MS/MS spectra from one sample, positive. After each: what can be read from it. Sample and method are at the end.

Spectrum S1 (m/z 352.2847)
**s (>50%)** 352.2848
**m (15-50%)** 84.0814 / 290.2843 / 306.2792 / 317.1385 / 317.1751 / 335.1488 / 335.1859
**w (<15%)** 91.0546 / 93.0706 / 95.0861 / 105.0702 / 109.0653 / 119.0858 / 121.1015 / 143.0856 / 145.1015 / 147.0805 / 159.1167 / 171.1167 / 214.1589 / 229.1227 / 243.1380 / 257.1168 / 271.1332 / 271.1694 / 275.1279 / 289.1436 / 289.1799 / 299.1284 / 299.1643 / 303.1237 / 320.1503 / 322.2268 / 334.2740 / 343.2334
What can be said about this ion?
Composition C21H38NO3+; not identified further. Observed at 407 s.

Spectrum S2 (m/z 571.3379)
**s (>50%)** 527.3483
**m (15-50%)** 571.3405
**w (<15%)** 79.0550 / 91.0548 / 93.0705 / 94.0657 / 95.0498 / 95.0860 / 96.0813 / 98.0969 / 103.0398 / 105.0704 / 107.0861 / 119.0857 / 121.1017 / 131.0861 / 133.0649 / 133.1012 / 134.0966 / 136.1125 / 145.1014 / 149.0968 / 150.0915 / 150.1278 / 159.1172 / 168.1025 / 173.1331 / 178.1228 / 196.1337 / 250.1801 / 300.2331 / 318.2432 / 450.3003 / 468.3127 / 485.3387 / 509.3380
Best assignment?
Likely formula C32H46N2O7 ([M+H]+, ion C32H47N2O7+). Confidence 0.89. Observed at 408 s.
Assigned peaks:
93.0705 C7H9+
94.0657 C6H8N+
95.0498 C6H7O+
96.0813 C6H10N+
105.0704 C8H9+
119.0857 C9H11+
133.0649 C9H9O+
134.0966 C9H12N+
150.0915 C9H12NO+
150.1278 C10H16N+
178.1228 C11H16NO+
196.1337 C11H18NO2+
318.2432 C20H32NO2+
450.3003 C29H40NO3+
509.3380 C31H45N2O4+ loss of CH2O3
527.3483 C31H47N2O5+ loss of CO2
571.3405 precursor

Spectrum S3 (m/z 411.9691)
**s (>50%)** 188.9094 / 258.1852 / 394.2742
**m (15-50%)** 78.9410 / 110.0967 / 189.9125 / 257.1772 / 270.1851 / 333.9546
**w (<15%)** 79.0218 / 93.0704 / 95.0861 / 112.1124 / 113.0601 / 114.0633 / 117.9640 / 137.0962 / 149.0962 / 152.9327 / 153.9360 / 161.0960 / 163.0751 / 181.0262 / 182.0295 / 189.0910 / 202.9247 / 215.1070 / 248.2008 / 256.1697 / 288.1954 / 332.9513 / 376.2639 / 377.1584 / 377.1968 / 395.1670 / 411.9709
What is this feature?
Fragments with one fitting formula: 137.0962 C9H13O+, 113.0601 C6H9O2+, 110.0967 C7H12N+, 93.0704 C7H9+. Formula: undetermined. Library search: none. Observed at 407 s.

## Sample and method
Source given for the study: environmental samples
Instrument: Q Exactive
Extract: solid-phase extraction, PPL cartridge
Material: seawater dissolved organic matter
Setting: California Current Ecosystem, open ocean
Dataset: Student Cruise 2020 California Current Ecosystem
